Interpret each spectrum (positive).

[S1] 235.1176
strong (>30%): 103.039 [C4H7O3+] 87.044 [C4H7O2+]
medium (5-30%): 133.086 131.070 [C6H11O3+] 121.086 [C5H13O3+] 89.060 [C4H9O2+] 59.050 [C3H7O+]
Assignment: Likely formula C10H18O6 ([M+H]+, ion C10H19O6+). Elutes at 2.2 min.
Structure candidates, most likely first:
- 0.12 O=C1COCCOCCOCCOCCO1 as [M+H]+ (in silico)
- 0.05 O=C(CO)OCCOCCOCCOCCO as [M+H-H2O]+
- 0.83 other

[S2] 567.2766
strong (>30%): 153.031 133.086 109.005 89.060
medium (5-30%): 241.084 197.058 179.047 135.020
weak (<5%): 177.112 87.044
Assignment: Tentative formulas, best first: C27H44NaO11+, score 0.48; C22H48O14P+, score 0.24. Fragments with one fitting formula: 89.060 C4H9O2+. Often a marker: 89.060 (polyethylene glycol unit); isomers are possible. Elutes at 2.4 min.

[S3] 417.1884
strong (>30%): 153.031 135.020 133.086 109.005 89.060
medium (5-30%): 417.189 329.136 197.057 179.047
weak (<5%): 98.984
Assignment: Tentative formulas, best first: C21H30NaO7+, score 0.32; C16H34O10P+, score 0.30. Fragments with one fitting formula: 89.060 C4H9O2+. Often a marker: 89.060 (polyethylene glycol unit); isomers are possible. Elutes at 2.1 min.

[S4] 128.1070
strong (>30%): 128.107 [precursor]
medium (5-30%): 86.097 [C5H12N+] 55.935
weak (<5%): 88.968 82.065 [C5H8N+]
Assignment: Likely formula C7H13NO ([M+H]+, ion C7H14NO+). Elutes at 2.2 min.
Structure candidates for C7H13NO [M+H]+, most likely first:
- 0.42 1-acetylpiperidine, CC(=O)N1CCCCC1
- 0.17 N-[(E)-pent-1-enyl]acetamide, CCCC=CNC(C)=O
- 0.06 N-[(E)-pent-2-en-2-yl]acetamide, CCC=C(C)NC(C)=O
- 0.04 N-[(E)-pent-2-en-3-yl]acetamide, CC=C(CC)NC(C)=O
- 0.31 other

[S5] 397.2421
strong (>30%): 133.086 89.060 [C4H9O2+]
medium (5-30%): 87.044 [C4H7O2+]
Assignment: Best ion formula, uncertain: C18H37O9+. Elutes at 2.6 min.
Structure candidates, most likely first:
- 0.29 Nonaethylene glycol, OCCOCCOCCOCCOCCOCCOCCOCCOCCO as [M+H-H2O]+
- 0.23 C=COCCOCCOCCOCCOCCOCCOCCOCCO as [M+H]+
- 0.11 1,4,7,10,13,16,19,22,25-nonaoxacycloheptacosane, C1COCCOCCOCCOCCOCCOCCOCCOCCO1 as [M+H]+
- 0.06 CCOCCOCCOCCOCCOCCOCCOCCC(=O)OC as [M+H]+
- 0.31 other

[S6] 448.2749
strong (>30%): 87.044 [C4H7O2+]
medium (5-30%): 133.086 131.070 [C6H11O3+] 113.060 [C6H9O2+] 89.060 [C4H9O2+]
weak (<5%): 177.112 [C8H17O4+]
Assignment: Best ion formula, uncertain: C18H42NO11+. Elutes at 2.5 min.

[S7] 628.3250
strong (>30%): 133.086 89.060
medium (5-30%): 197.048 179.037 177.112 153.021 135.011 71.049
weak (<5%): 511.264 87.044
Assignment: Tentative formulas, best first: C30H50N3O9S+, score 0.20. Fragments with one fitting formula: 89.060 C4H9O2+, 71.049 C4H7O+. Often a marker: 89.060 (polyethylene glycol unit); isomers are possible. Elutes at 2.6 min.

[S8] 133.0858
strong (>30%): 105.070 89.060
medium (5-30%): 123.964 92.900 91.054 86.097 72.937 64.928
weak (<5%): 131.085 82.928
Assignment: Fragments with one fitting formula: 89.060 C4H9O2+. Often a marker: 89.060 (polyethylene glycol unit); isomers are possible. Elutes at 2.2 min.

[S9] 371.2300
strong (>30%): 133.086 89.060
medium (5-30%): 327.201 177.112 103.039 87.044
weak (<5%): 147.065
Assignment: Fragments with one fitting formula: 103.039 C4H7O3+, 89.060 C4H9O2+, 87.044 C4H7O2+. Often a marker: 89.060 (polyethylene glycol unit); isomers are possible. Elutes at 2.2 min.

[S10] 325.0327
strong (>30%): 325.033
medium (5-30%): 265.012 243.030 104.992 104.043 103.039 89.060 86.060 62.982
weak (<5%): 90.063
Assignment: Precursor loses C2H4O2 to 265.012. Fragments with one fitting formula: 103.039 C4H7O3+, 89.060 C4H9O2+, 86.060 C4H8NO+. Often a marker: 89.060 (polyethylene glycol unit); isomers are possible. Elutes at 2.2 min.

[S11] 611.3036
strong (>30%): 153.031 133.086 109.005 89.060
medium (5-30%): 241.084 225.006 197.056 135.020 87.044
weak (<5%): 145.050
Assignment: Fragments with one fitting formula: 89.060 C4H9O2+, 87.044 C4H7O2+. Often a marker: 89.060 (polyethylene glycol unit); isomers are possible. Elutes at 2.6 min.

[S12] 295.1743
strong (>30%): 103.039 [C4H7O3+] 89.060 [C4H9O2+] 87.044 [C4H7O2+]
medium (5-30%): 279.143 [C12H23O7+] 175.096 [C8H15O4+] 133.086 131.070 [C6H11O3+] 103.075 [C5H11O2+] 59.050 [C3H7O+]
weak (<5%): 177.112 [C8H17O4+]
Assignment: Likely formula C13H26O7 ([M+H]+, ion C13H27O7+). Elutes at 2.3 min.
Structure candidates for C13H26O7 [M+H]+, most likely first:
- 0.18 COCCOCCOCCOCCOCCC(=O)OC
- 0.82 other

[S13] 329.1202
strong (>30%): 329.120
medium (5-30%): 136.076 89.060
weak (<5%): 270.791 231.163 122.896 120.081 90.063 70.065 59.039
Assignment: Best ion formula, uncertain: C13H22NaO8+. This ion alone may not settle the call. Elutes at 2.4 min.

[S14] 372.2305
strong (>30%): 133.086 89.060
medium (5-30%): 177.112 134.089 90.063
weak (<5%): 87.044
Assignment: Composition C16H35O9+; not identified further. What was isolated is the M+1 isotope of that ion. Elutes at 2.5 min.

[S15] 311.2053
strong (>30%): 133.086 90.063 89.060 [C4H9O2+]
medium (5-30%): 134.089 117.091 [C6H13O2+] 87.044 [C4H7O2+] 73.065 [C4H9O+]
weak (<5%): 210.803
Assignment: [M+H]+ of C14H30O7; best candidate, uncertain: CCOCCOCCOCCOCCOCCOCCO. Class: Organooxygen compounds. Elutes at 2.7 min.
Structure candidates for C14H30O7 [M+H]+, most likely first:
- 0.65 CCOCCOCCOCCOCCOCCOCCO
- 0.35 other

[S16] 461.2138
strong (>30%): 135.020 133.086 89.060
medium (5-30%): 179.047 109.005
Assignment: Tentative formulas, best first: C23H34NaO8+, score 0.58; C20H38KO9+, score 0.08. Top candidate: [M+Na]+ of C23H34O8. If C23H34NaO8+: assigned ions: 179.047 C11H8NaO+, 89.060 C4H9O2+. Elutes at 2.4 min.

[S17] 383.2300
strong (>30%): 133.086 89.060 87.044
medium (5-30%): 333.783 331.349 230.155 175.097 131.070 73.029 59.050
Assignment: Fragments with one fitting formula: 131.070 C6H11O3+, 89.060 C4H9O2+, 87.044 C4H7O2+, 73.029 C3H5O2+, 59.050 C3H7O+. Often a marker: 89.060 (polyethylene glycol unit); isomers are possible. Elutes at 2.7 min.

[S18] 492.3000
strong (>30%): 89.060 [C4H9O2+] 87.044 [C4H7O2+]
medium (5-30%): 157.085 [C8H13O3+] 133.086 131.070 [C6H11O3+] 113.060 [C6H9O2+]
weak (<5%): 175.096 [C8H15O4+] 117.091 [C6H13O2+] 69.034 [C4H5O+]
Assignment: [M+NH4]+ of C20H42O12; a weak lead is OCCOCCOCCOCCOCCOOCCOCCOCCOCCOCCO or something close to it. Class: Organooxygen compounds. Elutes at 2.6 min.
Structure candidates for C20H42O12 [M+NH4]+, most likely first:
- 0.20 OCCOCCOCCOCCOCCOOCCOCCOCCOCCOCCO
- 0.80 other

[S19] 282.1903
strong (>30%): 133.086 89.060 [C4H9O2+]
medium (5-30%): 282.191 [precursor] 177.112 [C8H17O4+]
Assignment: [M+NH4]+ of C12H24O6, probably 18-Crown-6, C1COCCOCCOCCOCCOCCO1. Class: Organooxygen compounds. Elutes at 2.3 min.
Structure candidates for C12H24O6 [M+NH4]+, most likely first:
- 0.79 18-Crown-6, C1COCCOCCOCCOCCOCCO1
- 0.21 other

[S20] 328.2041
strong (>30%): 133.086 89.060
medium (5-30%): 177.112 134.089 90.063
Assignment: [M+H]+ of C14H30O8, probably heptaethylene glycol, OCCOCCOCCOCCOCCOCCOCCO. Class: Organooxygen compounds. What was isolated is the M+1 isotope of that ion. Elutes at 2.3 min.

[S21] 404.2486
strong (>30%): 87.044 [C4H7O2+]
medium (5-30%): 175.096 [C8H15O4+] 133.086 131.070 [C6H11O3+] 113.060 [C6H9O2+] 89.060 [C4H9O2+]
Assignment: Best ion formula, uncertain: C16H38NO10+. This ion alone may not settle the call. Elutes at 2.3 min.

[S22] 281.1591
strong (>30%): 131.070 [C6H11O3+] 103.039 [C4H7O3+] 89.060 [C4H9O2+]
medium (5-30%): 133.086 121.085 87.044 [C4H7O2+]
Assignment: [M+H]+ of C12H24O7; best candidate, uncertain: CCOC(=O)COCCOCCOCCOCCO. Class: Carboxylic acids and derivatives. Elutes at 2.7 min.
Structure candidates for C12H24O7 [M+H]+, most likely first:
- 0.67 CCOC(=O)COCCOCCOCCOCCO
- 0.33 other

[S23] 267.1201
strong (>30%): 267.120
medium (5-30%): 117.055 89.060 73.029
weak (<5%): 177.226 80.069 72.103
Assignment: Fragments with one fitting formula: 117.055 C5H9O3+, 89.060 C4H9O2+, 73.029 C3H5O2+. Often a marker: 89.060 (polyethylene glycol unit); isomers are possible. Elutes at 2.7 min.

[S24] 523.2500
strong (>30%): 153.031 [C4H10O4P+] 133.086 109.005 [C2H6O3P+] 89.060 [C4H9O2+]
medium (5-30%): 197.058 [C6H14O5P+] 135.020 [C4H8O3P+]
weak (<5%): 241.083 [C8H18O6P+]
Assignment: Best ion formula, uncertain: C20H44O13P+. Elutes at 2.3 min.

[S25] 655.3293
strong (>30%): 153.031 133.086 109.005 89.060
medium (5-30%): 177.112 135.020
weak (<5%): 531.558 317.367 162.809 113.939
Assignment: Tentative formulas, best first: C31H52NaO13+, score 0.52. Top candidate: [M+Na]+ of C31H52O13. If C31H52NaO13+: fragment formulas: 177.112 C8H17O4+, 153.031 C9H6NaO+, 89.060 C4H9O2+. Elutes at 2.6 min.

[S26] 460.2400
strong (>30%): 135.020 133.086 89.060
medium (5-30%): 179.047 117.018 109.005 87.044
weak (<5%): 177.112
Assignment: Fragments with one fitting formula: 117.018 C4H5O4+, 89.060 C4H9O2+, 87.044 C4H7O2+. Often a marker: 89.060 (polyethylene glycol unit); isomers are possible. Elutes at 2.3 min.

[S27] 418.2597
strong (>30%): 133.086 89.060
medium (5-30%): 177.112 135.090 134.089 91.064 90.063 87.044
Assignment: Fragments with one fitting formula: 89.060 C4H9O2+, 87.044 C4H7O2+. Often a marker: 89.060 (polyethylene glycol unit); isomers are possible. Elutes at 2.6 min.

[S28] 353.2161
strong (>30%): 133.086 89.060 [C4H9O2+]
medium (5-30%): 87.044 [C4H7O2+]
Assignment: Composition C16H33O8+; not identified further. Elutes at 2.5 min.
Structure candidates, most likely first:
- 0.40 Octaethylene glycol, OCCOCCOCCOCCOCCOCCOCCOCCO as [M+H-H2O]+
- 0.39 1,4,7,10,13,16,19,22-octaoxacyclotetracosane, C1COCCOCCOCCOCCOCCOCCOCCO1 as [M+H]+
- 0.21 other

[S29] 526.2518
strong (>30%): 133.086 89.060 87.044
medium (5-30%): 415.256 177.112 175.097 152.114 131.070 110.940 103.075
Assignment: Tentative formulas, best first: C26H37N3NaO7+, score 0.17. Fragments with one fitting formula: 131.070 C6H11O3+, 103.075 C5H11O2+, 89.060 C4H9O2+, 87.044 C4H7O2+. Often a marker: 89.060 (polyethylene glycol unit); isomers are possible. Elutes at 2.4 min.

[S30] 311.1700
strong (>30%): 117.054 [C5H9O3+] 89.060 [C4H9O2+] 59.050 [C3H7O+]
medium (5-30%): 133.086 103.075 [C5H11O2+] 103.039 [C4H7O3+] 87.044 [C4H7O2+]
Assignment: [M+H]+ of C13H26O8; best candidate, uncertain: COC(=O)COCCOCCOCCOCCOCCO. Class: Carboxylic acids and derivatives. Elutes at 2.5 min.
Structure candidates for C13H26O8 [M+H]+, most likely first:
- 0.63 COC(=O)COCCOCCOCCOCCOCCO
- 0.37 other

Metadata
Sample origin: Homo sapiens
Instrument: Q Exactive
Study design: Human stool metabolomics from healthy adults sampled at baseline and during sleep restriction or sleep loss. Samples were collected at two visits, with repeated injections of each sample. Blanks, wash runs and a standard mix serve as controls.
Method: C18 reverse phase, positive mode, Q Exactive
Treatment: baseline (normal sleep)
Time: visit 2
Extract: ethanol-water (9:1)
Material: stool
Study: ONR Primary - Stool
Repository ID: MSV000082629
